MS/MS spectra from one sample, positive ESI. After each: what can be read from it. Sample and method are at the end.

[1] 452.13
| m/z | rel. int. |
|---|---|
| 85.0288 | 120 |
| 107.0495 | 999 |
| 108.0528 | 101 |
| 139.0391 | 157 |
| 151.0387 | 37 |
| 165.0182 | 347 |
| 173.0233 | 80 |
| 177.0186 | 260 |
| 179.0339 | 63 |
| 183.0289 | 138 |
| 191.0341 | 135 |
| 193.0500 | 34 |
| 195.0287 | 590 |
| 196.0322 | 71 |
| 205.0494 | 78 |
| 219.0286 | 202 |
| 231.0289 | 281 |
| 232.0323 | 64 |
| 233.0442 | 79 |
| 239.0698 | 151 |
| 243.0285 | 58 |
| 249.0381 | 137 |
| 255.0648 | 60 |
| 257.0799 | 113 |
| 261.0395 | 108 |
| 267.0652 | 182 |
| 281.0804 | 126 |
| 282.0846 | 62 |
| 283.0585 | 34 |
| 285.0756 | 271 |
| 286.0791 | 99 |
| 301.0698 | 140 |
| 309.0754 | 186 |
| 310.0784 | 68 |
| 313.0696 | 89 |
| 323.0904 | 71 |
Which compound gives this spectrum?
By mass alone: 165.0182 C8H5O4+, 139.0391 C7H7O3+, 107.0495 C7H7O+, 85.0288 C4H5O2+. Formula: undetermined. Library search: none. Elutes at 74 s.

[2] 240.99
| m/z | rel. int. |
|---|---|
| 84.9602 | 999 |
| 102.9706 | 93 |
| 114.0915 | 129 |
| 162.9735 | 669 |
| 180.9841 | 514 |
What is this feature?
Likely inorganic or metal-containing ion. (p = 0.80). Elutes at 74 s.

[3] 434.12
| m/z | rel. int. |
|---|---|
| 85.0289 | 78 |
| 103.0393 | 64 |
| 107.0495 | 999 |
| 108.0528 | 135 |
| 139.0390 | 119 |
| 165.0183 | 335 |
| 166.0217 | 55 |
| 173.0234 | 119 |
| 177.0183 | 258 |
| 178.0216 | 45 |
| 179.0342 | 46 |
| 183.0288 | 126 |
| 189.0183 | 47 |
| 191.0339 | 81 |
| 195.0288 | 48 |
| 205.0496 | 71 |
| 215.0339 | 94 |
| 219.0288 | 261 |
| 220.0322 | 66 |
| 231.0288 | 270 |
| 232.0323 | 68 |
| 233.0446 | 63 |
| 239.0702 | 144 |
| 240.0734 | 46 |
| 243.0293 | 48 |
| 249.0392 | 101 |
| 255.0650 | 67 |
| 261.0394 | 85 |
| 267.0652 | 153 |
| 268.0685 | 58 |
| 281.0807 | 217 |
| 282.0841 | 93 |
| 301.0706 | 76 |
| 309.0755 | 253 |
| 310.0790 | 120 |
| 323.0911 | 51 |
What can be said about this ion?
Likely metal adduct ion. (p = 0.59). Elutes at 75 s.

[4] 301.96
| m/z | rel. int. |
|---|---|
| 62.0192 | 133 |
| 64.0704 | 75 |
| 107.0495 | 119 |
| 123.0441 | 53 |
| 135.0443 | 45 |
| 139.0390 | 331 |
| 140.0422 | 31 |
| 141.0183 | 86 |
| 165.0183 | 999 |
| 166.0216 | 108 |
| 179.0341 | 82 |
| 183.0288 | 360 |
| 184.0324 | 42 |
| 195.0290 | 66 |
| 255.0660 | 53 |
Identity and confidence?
Likely inorganic or metal-containing ion. This scan alone may not settle the call. (p = 0.78). Elutes at 75 s.

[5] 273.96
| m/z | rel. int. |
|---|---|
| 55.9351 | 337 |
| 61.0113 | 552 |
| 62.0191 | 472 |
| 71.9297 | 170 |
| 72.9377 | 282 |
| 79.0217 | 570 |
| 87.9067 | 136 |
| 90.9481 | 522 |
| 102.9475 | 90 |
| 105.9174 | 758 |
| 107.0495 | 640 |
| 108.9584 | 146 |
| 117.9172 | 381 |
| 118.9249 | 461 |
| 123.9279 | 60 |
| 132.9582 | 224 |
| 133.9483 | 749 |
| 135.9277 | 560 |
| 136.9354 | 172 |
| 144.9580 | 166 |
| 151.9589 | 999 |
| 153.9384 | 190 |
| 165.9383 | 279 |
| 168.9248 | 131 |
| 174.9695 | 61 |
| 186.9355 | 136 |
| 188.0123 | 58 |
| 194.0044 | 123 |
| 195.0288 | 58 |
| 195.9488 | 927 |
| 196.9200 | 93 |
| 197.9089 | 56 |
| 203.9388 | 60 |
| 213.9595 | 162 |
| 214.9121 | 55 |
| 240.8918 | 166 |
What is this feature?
Likely inorganic or metal-containing ion. (p = 0.80). Elutes at 78 s.

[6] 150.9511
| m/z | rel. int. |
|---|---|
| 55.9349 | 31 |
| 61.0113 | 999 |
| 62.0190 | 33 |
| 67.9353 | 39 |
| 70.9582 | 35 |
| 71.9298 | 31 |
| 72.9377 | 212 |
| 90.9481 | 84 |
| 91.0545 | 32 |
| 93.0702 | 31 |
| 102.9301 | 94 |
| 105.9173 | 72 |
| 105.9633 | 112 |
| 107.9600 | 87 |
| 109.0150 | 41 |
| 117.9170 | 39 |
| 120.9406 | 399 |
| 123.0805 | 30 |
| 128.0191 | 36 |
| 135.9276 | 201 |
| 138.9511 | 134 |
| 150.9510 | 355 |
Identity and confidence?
Likely inorganic or metal-containing ion. This scan alone may not settle the call. (p = 0.78). Elutes at 79 s.

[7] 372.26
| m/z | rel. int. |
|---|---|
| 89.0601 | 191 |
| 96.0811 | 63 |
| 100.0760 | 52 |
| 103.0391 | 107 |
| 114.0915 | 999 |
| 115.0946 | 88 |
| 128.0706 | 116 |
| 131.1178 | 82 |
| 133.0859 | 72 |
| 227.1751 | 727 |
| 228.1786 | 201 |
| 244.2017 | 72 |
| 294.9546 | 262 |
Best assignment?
By mass alone: 131.1178 C6H15N2O+, 128.0706 C6H10NO2+, 114.0915 C6H12NO+, 103.0391 C4H7O3+, 100.0760 C5H10NO+, 96.0811 C6H10N+, 89.0601 C4H9O2+. Possible markers: 89.0601 (polyethylene glycol unit). Formula: undetermined. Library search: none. Elutes at 80 s.

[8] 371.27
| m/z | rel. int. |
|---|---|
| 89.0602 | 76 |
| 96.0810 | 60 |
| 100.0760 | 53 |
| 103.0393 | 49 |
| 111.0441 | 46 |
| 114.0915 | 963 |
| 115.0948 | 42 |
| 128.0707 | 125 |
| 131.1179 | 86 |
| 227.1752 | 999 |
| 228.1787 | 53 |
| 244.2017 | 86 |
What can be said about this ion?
By mass alone: 131.1179 C6H15N2O+, 128.0707 C6H10NO2+, 114.0915 C6H12NO+, 100.0760 C5H10NO+, 96.0810 C6H10N+, 89.0602 C4H9O2+. Formula: undetermined. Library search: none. Elutes at 80 s.

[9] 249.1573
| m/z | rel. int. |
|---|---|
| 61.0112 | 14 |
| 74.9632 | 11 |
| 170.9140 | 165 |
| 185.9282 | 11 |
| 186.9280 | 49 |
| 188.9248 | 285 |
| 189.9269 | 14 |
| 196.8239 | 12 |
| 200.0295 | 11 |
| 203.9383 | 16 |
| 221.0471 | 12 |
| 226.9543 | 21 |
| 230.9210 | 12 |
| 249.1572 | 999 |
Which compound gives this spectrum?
Likely inorganic or metal-containing ion. (p = 0.80). Elutes at 80 s.

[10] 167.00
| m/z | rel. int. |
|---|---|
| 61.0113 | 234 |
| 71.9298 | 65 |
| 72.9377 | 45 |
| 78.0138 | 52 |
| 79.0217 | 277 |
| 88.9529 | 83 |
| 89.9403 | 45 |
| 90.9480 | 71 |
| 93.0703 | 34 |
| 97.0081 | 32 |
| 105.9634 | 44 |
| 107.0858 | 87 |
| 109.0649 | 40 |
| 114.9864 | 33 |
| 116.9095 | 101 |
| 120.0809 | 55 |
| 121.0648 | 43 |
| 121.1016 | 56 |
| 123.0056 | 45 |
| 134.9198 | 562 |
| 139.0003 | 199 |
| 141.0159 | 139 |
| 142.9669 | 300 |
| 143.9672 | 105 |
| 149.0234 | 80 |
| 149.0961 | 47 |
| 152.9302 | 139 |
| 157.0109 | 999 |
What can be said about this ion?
Formula: undetermined. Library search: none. Elutes at 81 s.

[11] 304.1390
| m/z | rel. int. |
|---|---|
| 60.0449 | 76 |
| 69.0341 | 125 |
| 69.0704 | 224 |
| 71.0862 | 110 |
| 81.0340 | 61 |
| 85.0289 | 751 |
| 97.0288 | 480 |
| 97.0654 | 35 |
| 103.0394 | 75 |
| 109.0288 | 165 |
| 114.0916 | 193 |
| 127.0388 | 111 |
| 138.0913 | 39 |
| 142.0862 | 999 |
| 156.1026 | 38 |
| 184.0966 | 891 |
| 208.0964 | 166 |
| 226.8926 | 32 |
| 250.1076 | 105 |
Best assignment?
By mass alone: 142.0862 C7H12NO2+, 127.0388 C6H7O3+, 114.0916 C6H12NO+, 109.0288 C6H5O2+, 103.0394 C4H7O3+, 97.0288 C5H5O2+, 85.0289 C4H5O2+, 81.0340 C5H5O+, 69.0704 C5H9+, 60.0449 C2H6NO+. Formula: undetermined. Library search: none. Elutes at 81 s.

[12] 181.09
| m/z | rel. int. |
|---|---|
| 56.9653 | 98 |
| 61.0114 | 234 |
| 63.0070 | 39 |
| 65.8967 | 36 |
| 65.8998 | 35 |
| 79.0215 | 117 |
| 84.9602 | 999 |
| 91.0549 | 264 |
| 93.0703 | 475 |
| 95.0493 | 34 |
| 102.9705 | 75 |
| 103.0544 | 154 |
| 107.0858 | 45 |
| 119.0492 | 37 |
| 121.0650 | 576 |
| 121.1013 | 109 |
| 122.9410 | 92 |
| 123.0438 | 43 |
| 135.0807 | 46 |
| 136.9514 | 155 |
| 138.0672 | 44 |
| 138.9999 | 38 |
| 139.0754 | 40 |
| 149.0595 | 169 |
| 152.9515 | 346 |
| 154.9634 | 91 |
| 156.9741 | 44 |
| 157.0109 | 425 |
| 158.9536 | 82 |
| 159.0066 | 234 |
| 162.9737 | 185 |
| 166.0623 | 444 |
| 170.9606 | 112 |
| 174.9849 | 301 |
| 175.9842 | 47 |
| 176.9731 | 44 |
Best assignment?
Formula: undetermined. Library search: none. Elutes at 81 s.

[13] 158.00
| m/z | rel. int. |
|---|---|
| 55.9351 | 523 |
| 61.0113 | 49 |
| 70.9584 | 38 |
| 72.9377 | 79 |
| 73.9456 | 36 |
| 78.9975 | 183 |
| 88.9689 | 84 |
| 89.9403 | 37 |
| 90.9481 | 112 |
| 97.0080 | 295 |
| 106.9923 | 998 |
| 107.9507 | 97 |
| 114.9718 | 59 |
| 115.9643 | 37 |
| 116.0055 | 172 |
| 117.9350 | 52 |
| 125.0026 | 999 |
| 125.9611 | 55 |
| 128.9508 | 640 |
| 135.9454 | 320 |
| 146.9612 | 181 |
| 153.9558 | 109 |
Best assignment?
Likely inorganic or metal-containing ion. (p = 0.80). Elutes at 81 s.

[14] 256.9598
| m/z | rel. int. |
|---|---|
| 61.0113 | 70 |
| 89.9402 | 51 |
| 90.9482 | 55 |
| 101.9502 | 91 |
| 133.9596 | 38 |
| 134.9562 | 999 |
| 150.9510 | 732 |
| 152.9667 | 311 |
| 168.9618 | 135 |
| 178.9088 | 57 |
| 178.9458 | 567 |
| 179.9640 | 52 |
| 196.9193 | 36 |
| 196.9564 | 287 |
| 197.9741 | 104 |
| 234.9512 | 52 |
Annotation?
Likely inorganic or metal-containing ion. (p = 0.80). Elutes at 82 s.

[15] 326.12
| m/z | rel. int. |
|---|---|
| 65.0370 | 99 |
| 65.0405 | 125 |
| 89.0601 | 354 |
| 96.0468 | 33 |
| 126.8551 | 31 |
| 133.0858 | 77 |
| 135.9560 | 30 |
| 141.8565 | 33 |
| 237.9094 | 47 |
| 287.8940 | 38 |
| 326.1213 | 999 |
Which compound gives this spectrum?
By mass alone: 89.0601 C4H9O2+. Possible markers: 89.0601 (polyethylene glycol unit). Formula: undetermined. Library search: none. Elutes at 82 s.

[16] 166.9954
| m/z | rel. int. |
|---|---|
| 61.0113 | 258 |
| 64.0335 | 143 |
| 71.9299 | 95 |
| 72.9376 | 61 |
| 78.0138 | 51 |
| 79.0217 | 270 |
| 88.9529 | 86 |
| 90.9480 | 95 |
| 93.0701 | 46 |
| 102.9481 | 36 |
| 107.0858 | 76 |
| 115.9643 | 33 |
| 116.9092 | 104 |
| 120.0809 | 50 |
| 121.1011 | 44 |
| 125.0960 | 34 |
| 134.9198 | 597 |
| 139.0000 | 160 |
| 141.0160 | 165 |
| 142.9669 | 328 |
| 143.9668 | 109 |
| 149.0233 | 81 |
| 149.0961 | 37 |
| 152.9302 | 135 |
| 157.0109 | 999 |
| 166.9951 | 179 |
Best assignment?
Formula: undetermined. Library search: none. Elutes at 84 s.

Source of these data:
Organism: Euphorbiaceae
Instrument: Q-Exactive Plus
Study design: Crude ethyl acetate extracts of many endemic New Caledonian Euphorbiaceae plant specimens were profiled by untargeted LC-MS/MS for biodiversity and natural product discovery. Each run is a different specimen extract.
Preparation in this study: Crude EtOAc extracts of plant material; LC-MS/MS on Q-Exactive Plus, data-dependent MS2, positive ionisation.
Material: plant crude extract
Setting: New Caledonia
Method: Q-Exactive Plus, ddMS2, positive mode
Extract: ethyl acetate
Study: New Caledonian Euphorbiaceae part2
